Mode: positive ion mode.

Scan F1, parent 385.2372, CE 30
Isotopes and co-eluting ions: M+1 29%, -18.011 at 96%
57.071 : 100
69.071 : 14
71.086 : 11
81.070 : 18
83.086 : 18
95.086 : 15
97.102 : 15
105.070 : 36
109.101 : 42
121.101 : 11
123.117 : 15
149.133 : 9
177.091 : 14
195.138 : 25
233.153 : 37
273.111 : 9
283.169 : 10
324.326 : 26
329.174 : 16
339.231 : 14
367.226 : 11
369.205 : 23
C24H33O4+; most likely C24H32O4 as [M+H]+. No structure assigned. Confidence 0.84. Retention time: 13.6 min.
Peaks: m/z 57.071 C4H9+ | m/z 69.071 C5H9+ | m/z 71.086 C5H11+ | m/z 81.070 C6H9+ | m/z 83.086 C6H11+ | m/z 95.086 C7H11+ | m/z 97.102 C7H13+ | m/z 105.070 C8H9+ | m/z 109.101 C8H13+ | m/z 121.101 C9H13+ | m/z 149.133 C11H17+ | m/z 177.091 C11H13O2+ | m/z 195.138 C12H19O2+ loss of C12H14O2 | m/z 233.153 C15H21O2+ loss of C9H12O2 | m/z 329.174 C20H25O4+ loss of C4H8 | m/z 339.231 C23H31O2+ loss of CH2O2 | m/z 367.226 C24H31O3+ loss of H2O

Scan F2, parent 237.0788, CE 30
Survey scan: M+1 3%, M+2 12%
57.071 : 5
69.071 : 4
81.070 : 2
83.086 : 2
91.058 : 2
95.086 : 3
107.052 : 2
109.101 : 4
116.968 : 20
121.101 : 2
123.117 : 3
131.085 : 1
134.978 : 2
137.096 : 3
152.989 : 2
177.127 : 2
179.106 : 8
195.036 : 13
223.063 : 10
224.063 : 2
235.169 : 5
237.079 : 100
Likely siloxane background ion. A better scan would help confirm this. Confidence 0.93. Retention time: 13.7 min.

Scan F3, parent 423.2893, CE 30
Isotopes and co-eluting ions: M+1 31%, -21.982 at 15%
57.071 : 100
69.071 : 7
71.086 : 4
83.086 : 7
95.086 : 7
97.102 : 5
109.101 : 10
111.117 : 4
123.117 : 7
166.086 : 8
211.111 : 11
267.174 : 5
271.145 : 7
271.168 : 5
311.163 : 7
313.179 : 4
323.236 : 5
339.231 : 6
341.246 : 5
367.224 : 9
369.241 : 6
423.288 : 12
Best ion formula, uncertain: C28H39O3+. Confidence 0.77. Retention time: 13.6 min.
Peaks: m/z 57.071 C4H9+ | m/z 69.071 C5H9+ | m/z 71.086 C5H11+ | m/z 83.086 C6H11+ | m/z 95.086 C7H11+ | m/z 97.102 C7H13+ | m/z 109.101 C8H13+ | m/z 111.117 C8H15+ | m/z 211.111 C15H15O+ | m/z 267.174 C19H23O+ loss of C9H16O2 | m/z 313.179 C20H25O3+ loss of C8H14 | m/z 423.288 C28H39O3+ precursor

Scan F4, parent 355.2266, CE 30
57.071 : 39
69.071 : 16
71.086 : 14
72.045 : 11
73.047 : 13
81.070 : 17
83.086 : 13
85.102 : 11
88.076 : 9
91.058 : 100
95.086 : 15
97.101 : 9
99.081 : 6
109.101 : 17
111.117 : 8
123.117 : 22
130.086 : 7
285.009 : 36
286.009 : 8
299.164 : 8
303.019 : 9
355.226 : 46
Small ions: 130.086 C6H12NO2+, 111.117 C8H15+, 109.101 C8H13+, 99.081 C6H11O+, 97.101 C7H13+, 95.086 C7H11+, 88.076 C4H10NO+, 85.102 C6H13+, 83.086 C6H11+, 81.070 C6H9+, 72.045 C3H6NO+, 71.086 C5H11+, 69.071 C5H9+. Formula: undetermined. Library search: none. The spectrum may be mixed. Retention time: 13.6 min.

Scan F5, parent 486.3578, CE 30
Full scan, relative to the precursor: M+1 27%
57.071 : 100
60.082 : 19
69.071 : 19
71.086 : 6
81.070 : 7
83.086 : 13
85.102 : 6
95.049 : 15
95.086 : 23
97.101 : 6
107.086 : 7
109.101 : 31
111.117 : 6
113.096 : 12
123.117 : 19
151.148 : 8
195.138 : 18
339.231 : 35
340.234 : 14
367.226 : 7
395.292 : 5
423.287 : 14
Best ion formula, uncertain: C30H48NO4+. Confidence 0.64. Retention time: 13.5 min.
Peaks: m/z 57.071 C4H9+ | m/z 69.071 C5H9+ | m/z 71.086 C5H11+ | m/z 81.070 C6H9+ | m/z 83.086 C6H11+ | m/z 85.102 C6H13+ | m/z 95.049 C6H7O+ | m/z 95.086 C7H11+ | m/z 97.101 C7H13+ | m/z 107.086 C8H11+ | m/z 109.101 C8H13+ | m/z 111.117 C8H15+ | m/z 113.096 C7H13O+ | m/z 151.148 C11H19+ | m/z 195.138 C12H19O2+

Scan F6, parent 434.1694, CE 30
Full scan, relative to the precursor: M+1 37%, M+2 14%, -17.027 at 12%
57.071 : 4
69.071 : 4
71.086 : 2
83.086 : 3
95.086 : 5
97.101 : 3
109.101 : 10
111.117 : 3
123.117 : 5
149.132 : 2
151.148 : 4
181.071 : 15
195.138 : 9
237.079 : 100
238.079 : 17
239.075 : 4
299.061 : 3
Small ions: 109.101 C8H13+. Formula: undetermined. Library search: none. Retention time: 13.7 min.

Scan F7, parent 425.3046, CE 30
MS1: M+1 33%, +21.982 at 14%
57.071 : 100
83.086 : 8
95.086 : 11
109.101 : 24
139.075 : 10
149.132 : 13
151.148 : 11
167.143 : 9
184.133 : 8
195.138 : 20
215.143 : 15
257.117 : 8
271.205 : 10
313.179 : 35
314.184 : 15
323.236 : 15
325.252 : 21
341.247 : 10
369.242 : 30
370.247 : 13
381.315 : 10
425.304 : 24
C28H41O3+; most likely C28H40O3 as [M+H]+. No structure assigned. Confidence 0.80. Retention time: 13.7 min.
Peaks: m/z 57.071 C4H9+ | m/z 83.086 C6H11+ | m/z 95.086 C7H11+ | m/z 109.101 C8H13+ | m/z 139.075 C8H11O2+ | m/z 149.132 C11H17+ | m/z 151.148 C11H19+ | m/z 167.143 C11H19O+ | m/z 195.138 C12H19O2+ | m/z 215.143 C15H19O+ | m/z 257.117 C16H17O3+ loss of C12H24 | m/z 381.315 C27H41O+ loss of CO2 | m/z 425.304 C28H41O3+ precursor

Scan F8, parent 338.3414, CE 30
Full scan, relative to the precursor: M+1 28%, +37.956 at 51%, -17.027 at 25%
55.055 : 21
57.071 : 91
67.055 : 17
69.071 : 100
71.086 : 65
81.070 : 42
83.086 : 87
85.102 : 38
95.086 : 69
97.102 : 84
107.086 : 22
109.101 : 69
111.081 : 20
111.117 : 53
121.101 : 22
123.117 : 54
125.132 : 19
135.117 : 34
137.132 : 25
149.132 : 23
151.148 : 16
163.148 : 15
C22H44NO+; most likely C22H43NO as [M+H]+. No structure assigned. Likely class: Fatty Acyls. Confidence 0.90. Retention time: 13.6 min.
Peaks: m/z 55.055 C4H7+ | m/z 57.071 C4H9+ | m/z 67.055 C5H7+ | m/z 69.071 C5H9+ | m/z 71.086 C5H11+ | m/z 81.070 C6H9+ | m/z 83.086 C6H11+ | m/z 85.102 C6H13+ | m/z 95.086 C7H11+ | m/z 97.102 C7H13+ | m/z 107.086 C8H11+ | m/z 109.101 C8H13+ | m/z 111.081 C7H11O+ | m/z 111.117 C8H15+ | m/z 121.101 C9H13+ | m/z 125.132 C9H17+ | m/z 135.117 C10H15+ | m/z 137.132 C10H17+ | m/z 149.132 C11H17+ loss of C11H27NO | m/z 151.148 C11H19+ loss of C11H25NO | m/z 163.148 C12H19+ loss of C10H25NO

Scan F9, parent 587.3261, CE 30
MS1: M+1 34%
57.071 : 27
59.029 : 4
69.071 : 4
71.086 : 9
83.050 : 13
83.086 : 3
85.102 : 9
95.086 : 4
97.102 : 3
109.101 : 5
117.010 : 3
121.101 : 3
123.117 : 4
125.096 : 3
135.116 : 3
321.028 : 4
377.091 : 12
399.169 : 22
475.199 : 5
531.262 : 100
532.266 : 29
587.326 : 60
Best ion formula, uncertain: C26H51O14+. The call may need more than this one scan. Retention time: 13.6 min.

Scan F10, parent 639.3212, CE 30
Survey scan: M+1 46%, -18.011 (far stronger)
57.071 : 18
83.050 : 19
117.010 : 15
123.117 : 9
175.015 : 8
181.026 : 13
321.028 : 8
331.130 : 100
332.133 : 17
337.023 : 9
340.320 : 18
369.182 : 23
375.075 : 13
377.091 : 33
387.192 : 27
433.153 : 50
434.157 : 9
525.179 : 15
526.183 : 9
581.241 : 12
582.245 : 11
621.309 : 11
Best ion formula, uncertain: C33H53O8P2+. Another ion of the same compound would help confirm this. Retention time: 13.6 min.

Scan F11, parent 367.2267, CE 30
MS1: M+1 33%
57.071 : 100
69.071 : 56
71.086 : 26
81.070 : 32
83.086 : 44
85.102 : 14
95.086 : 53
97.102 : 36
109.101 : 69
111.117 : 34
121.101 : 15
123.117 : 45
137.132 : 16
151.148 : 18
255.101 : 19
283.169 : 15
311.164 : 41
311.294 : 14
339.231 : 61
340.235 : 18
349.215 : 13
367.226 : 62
C24H31O3+; most likely C24H30O3 as [M+H]+. No structure assigned. Confidence 0.83. Retention time: 13.6 min.
Peaks: m/z 57.071 C4H9+ | m/z 69.071 C5H9+ | m/z 71.086 C5H11+ | m/z 81.070 C6H9+ | m/z 83.086 C6H11+ | m/z 85.102 C6H13+ | m/z 95.086 C7H11+ | m/z 97.102 C7H13+ | m/z 109.101 C8H13+ | m/z 111.117 C8H15+ | m/z 121.101 C9H13+ | m/z 137.132 C10H17+ | m/z 151.148 C11H19+ | m/z 283.169 C19H23O2+ loss of C5H8O | m/z 311.164 C20H23O3+ loss of C4H8 | m/z 367.226 C24H31O3+ precursor

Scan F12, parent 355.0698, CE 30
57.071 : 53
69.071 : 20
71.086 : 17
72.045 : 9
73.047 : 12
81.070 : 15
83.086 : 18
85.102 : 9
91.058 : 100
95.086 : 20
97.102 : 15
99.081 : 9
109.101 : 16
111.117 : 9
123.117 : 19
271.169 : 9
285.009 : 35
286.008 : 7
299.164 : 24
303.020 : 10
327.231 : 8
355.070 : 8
Likely metal adduct ion. A better scan would help confirm this. Confidence 0.95. The spectrum may be mixed. Retention time: 13.6 min.

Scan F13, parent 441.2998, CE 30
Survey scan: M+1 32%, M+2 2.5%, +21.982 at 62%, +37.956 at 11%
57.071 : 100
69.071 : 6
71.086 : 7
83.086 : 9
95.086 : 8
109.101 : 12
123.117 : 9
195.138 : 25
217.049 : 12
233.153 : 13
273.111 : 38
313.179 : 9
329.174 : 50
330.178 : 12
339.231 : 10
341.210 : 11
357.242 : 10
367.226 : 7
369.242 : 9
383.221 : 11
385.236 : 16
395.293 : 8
Best ion formula, uncertain: C28H41O4+. Retention time: 13.7 min.

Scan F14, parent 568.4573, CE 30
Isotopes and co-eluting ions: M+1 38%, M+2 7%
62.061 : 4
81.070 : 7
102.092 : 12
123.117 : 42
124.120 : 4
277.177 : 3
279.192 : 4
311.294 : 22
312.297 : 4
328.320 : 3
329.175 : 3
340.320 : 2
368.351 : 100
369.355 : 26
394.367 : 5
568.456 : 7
C33H62NO6+; most likely C33H61NO6 as [M+H]+. No structure assigned. Retention time: 13.6 min.

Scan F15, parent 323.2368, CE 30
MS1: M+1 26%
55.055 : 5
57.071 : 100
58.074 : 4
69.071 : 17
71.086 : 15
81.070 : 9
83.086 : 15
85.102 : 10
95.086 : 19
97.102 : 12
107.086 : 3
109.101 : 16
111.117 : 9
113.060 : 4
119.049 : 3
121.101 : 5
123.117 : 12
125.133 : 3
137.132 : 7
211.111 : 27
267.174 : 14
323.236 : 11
Precursor loses C4H8 to 267.174. Small ions: 137.132 C10H17+, 121.101 C9H13+, 111.117 C8H15+, 109.101 C8H13+, 97.102 C7H13+, 95.086 C7H11+, 85.102 C6H13+, 83.086 C6H11+, 81.070 C6H9+, 71.086 C5H11+, 69.071 C5H9+. Formula: undetermined. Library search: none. Retention time: 13.6 min.

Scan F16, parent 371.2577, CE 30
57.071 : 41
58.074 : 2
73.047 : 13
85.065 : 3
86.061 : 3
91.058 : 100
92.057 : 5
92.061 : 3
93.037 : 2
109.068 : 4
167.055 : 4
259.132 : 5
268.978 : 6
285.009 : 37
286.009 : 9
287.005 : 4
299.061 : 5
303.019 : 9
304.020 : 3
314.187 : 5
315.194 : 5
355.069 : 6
Likely siloxane background ion. Confidence 0.95. The spectrum may be mixed. Retention time: 13.7 min.

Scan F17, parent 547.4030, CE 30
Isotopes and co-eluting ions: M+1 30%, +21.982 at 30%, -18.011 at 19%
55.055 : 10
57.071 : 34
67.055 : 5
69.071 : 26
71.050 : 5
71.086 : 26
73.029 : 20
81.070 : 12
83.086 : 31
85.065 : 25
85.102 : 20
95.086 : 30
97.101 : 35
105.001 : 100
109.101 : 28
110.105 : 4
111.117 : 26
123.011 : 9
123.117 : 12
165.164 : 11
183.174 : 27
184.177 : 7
C30H59O6S+; most likely C30H58O6S as [M+H]+. No structure assigned. Confidence 0.75. Retention time: 13.5 min.
Structure candidates for C30H58O6S [M+H]+, most likely first: CCCCCCCCCCC(O)COC(=O)CCSCCC(=O)OCC(O)CCCCCCCCCC (in silico) 0.08 | O=C(CCSCCC(=O)OCCCCCCCCCCCCO)OCCCCCCCCCCCCO (in silico) 0.03 | none of these 0.89
Peaks: m/z 55.055 C4H7+ | m/z 57.071 C4H9+ | m/z 67.055 C5H7+ | m/z 69.071 C5H9+ | m/z 71.050 C4H7O+ | m/z 71.086 C5H11+ | m/z 73.029 C3H5O2+ | m/z 81.070 C6H9+ | m/z 83.086 C6H11+ | m/z 85.065 C5H9O+ | m/z 85.102 C6H13+ | m/z 95.086 C7H11+ | m/z 97.101 C7H13+ | m/z 105.001 C3H5O2S+ | m/z 109.101 C8H13+ | m/z 111.117 C8H15+ | m/z 123.011 C3H7O3S+ | m/z 165.164 C12H21+ | m/z 183.174 C12H23O+

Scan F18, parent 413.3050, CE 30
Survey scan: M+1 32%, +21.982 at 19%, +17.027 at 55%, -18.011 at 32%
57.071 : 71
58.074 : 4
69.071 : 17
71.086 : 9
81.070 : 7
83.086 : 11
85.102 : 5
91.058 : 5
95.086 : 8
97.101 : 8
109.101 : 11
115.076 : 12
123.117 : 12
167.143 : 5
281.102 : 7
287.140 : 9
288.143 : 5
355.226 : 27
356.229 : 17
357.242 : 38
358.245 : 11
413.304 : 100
C27H41O3+; most likely C27H40O3 as [M+H]+. No structure assigned. Confidence 0.74. Retention time: 13.6 min.
Peaks: m/z 57.071 C4H9+ | m/z 69.071 C5H9+ | m/z 71.086 C5H11+ | m/z 81.070 C6H9+ | m/z 83.086 C6H11+ | m/z 85.102 C6H13+ | m/z 95.086 C7H11+ | m/z 97.101 C7H13+ | m/z 109.101 C8H13+ | m/z 115.076 C6H11O2+ | m/z 167.143 C11H19O+ | m/z 357.242 C23H33O3+ loss of C4H8 | m/z 413.304 C27H41O3+ precursor

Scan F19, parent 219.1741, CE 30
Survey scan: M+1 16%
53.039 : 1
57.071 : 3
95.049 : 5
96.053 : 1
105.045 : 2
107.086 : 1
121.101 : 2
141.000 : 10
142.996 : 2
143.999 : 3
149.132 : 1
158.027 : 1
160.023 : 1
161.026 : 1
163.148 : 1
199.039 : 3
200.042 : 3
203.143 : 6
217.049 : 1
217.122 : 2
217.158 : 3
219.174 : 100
Best ion formula, uncertain: C15H23O+. Retention time: 13.7 min.

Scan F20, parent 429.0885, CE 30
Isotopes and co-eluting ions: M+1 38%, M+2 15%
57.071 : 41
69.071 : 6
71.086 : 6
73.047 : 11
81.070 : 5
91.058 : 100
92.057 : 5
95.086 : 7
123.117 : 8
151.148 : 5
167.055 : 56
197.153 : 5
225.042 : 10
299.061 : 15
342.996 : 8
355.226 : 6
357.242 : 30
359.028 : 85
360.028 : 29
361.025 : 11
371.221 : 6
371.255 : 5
Likely metal adduct ion. Confidence 0.97. Retention time: 13.7 min.

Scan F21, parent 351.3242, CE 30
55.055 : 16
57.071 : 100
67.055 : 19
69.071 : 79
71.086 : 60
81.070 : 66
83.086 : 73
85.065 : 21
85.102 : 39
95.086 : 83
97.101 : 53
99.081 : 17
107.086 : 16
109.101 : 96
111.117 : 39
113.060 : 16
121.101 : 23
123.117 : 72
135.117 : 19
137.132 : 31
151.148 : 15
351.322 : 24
Best ion formula, uncertain: C23H43O2+. Confidence 0.63. The spectrum may be mixed. Retention time: 13.6 min.
Peaks: m/z 55.055 C4H7+ | m/z 57.071 C4H9+ | m/z 67.055 C5H7+ | m/z 69.071 C5H9+ | m/z 71.086 C5H11+ | m/z 81.070 C6H9+ | m/z 83.086 C6H11+ | m/z 85.065 C5H9O+ | m/z 85.102 C6H13+ | m/z 95.086 C7H11+ | m/z 97.101 C7H13+ | m/z 99.081 C6H11O+ | m/z 107.086 C8H11+ | m/z 109.101 C8H13+ | m/z 111.117 C8H15+ | m/z 113.060 C6H9O2+ | m/z 121.101 C9H13+ | m/z 135.117 C10H15+ | m/z 137.132 C10H17+ | m/z 151.148 C11H19+

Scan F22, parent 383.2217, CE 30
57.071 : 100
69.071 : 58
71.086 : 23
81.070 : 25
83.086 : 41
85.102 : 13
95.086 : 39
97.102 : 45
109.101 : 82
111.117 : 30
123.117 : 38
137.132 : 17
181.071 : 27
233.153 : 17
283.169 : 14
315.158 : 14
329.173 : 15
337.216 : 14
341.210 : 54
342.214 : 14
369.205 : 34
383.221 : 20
Best ion formula, uncertain: C24H31O4+. Confidence 0.83. The spectrum may be mixed. Retention time: 13.6 min.
Peaks: m/z 57.071 C4H9+ | m/z 69.071 C5H9+ | m/z 71.086 C5H11+ | m/z 81.070 C6H9+ | m/z 83.086 C6H11+ | m/z 85.102 C6H13+ | m/z 95.086 C7H11+ | m/z 97.102 C7H13+ | m/z 109.101 C8H13+ | m/z 111.117 C8H15+ | m/z 137.132 C10H17+ | m/z 233.153 C15H21O2+ loss of C9H10O2 | m/z 337.216 C23H29O2+ loss of CH2O2 | m/z 383.221 C24H31O4+ precursor

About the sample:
Organism or sample type: Cricetulus griseus
MS platform: Thermo Q Exactive Orbitrap
This injection: extract: acidified chloroform/methanol (1:2); material: Golgi membrane from CHO cells; chromatography: Reversed phase; ACQUITY BEH C8 column (2.1 × 100 mm, 1.7 µm); Golgi membrane sample
Title: Analysis of short chain phosphatidylcholine (PC) on the Golgi membrane
